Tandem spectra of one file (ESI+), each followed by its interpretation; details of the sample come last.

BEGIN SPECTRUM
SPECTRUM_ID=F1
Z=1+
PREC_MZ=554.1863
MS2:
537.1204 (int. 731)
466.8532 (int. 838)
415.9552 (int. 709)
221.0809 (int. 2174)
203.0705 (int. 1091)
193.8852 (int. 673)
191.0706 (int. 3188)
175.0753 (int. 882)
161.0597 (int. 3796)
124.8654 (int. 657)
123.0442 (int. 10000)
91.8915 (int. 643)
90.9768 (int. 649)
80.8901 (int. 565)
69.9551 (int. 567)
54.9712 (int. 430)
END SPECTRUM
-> Ranked ion formulas (unconfirmed): C25H32NO13+ (score 0.62, explains 56%). Top candidate: [M+NH4]+ of C25H28O13. Under C25H32NO13+: assigned ions: 221.0809 C12H13O4+, 203.0705 C12H11O3+, 191.0706 C11H11O3+, 175.0753 C11H11O2+, 161.0597 C10H9O2+, 123.0442 C7H7O2+. Observed at 3.0 min.

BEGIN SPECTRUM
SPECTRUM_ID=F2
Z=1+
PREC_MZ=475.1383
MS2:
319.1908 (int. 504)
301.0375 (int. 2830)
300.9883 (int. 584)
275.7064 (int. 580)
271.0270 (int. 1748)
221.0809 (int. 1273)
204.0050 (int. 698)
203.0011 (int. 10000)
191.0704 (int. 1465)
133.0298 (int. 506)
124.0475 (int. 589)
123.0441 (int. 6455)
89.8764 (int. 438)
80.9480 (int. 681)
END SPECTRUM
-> By mass alone: 123.0441 C7H7O2+. Ranked ion formulas (unconfirmed): C19H27N2O10S+ (score 0.26, explains 79%). Observed at 3.4 min.

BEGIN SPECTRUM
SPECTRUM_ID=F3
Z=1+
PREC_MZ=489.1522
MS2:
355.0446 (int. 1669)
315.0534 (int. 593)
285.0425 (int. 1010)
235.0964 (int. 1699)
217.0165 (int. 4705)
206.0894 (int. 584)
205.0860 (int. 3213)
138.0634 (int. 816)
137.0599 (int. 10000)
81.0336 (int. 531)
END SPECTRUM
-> By mass alone: 137.0599 C8H9O2+, 81.0336 C5H5O+. Observed at 3.4 min.

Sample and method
Organism or sample type: Homo sapiens
Mass spectrometer: Q Exactive
Study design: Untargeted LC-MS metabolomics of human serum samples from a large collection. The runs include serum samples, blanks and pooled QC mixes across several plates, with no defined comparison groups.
Sample metadata: material: serum
Project: U19 T1000 Serum Untargeted Metabolomics
MassIVE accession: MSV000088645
